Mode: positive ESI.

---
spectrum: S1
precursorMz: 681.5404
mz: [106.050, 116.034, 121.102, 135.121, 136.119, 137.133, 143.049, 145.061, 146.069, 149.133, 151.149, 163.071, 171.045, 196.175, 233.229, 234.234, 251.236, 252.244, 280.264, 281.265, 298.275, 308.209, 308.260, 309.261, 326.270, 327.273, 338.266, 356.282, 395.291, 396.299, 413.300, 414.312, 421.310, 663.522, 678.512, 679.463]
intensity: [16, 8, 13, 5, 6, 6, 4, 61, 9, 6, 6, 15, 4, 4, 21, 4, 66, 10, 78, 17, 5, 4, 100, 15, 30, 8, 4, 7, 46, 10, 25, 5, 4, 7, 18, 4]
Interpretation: C39H73N2O7+; most likely C39H72N2O7 as [M+H]+. No structure assigned. Estimated probability 0.84. Elutes at 9.5 min.
Fragment ions: 421.310: C24H41N2O4+; 413.300: C22H41N2O5+; 395.291: C22H39N2O4+; 326.270: C19H36NO3+; 308.260: C19H34NO2+; 298.275: C18H36NO2+; 280.264: C18H34NO+; 251.236: C17H31O+; 171.045: C11H7O2+; 163.071: C5H11N2O4+; 151.149: C11H19+; 149.133: C11H17+; 145.061: C5H9N2O3+; 143.049: C10H7O+; 137.133: C10H17+; 121.102: C9H13+; 116.034: C4H6NO3+; 106.050: C3H8NO3+
Candidates for C39H72N2O7 [M+H]+, with the chance of each: CCCCCCCC=CCCCCCCCC(=O)OC(CCCCCCCC)CCCCCCCC(=O)NCC(=O)NC(CO)C(=O)O (0.44); none of these (0.56)

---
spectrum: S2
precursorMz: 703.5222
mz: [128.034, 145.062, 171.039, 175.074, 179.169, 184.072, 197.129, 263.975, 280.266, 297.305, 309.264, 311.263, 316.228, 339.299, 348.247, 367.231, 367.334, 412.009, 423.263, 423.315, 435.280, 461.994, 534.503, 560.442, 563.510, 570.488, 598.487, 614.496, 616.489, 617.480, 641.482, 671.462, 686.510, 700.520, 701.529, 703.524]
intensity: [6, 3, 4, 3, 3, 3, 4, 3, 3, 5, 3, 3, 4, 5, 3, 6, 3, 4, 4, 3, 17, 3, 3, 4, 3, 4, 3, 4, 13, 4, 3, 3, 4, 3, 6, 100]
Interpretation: C39H72N2NaO7+; most likely C39H72N2O7 as [M+Na]+. No structure assigned. Another ion of the same compound would help confirm this. Estimated probability 0.70. Elutes at 9.5 min.
Fragment ions: 703.524: precursor; 641.482: C37H66N2NaO5+ loss of C2H6O2; 616.489: C36H67NNaO5+ loss of C3H5NO2; 598.487: C38H64NO4+ loss of CH8NNaO3; 563.510: C33H68N2NaO3+ loss of C6H4O4; 435.280: C22H40N2NaO5+; 316.228: C20H30NO2+; 280.266: C18H34NO+; 128.034: C5H6NO3+

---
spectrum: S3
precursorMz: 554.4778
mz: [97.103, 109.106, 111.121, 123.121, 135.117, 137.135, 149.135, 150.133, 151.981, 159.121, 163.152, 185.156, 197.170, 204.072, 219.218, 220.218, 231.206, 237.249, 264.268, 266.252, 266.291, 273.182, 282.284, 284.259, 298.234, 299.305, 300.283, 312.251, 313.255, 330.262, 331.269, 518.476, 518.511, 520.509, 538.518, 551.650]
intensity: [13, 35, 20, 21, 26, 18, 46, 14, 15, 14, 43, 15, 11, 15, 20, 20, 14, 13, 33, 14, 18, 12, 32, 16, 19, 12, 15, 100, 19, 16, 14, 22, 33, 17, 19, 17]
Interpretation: Ion formula C33H64NO5+; adduct and structure open. Much of the strong signal is not assigned to this ion. Elutes at 9.5 min.

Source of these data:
Sample origin: Oculina patagonica
Mass spectrometer: maXis
Method: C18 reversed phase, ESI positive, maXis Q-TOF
Setting: 20 °C
Treatment: infected with both Vibrio species
Material: coral tissue
Study: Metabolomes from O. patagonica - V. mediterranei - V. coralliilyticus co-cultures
Tags: Coral, vibrio, Coral bleaching
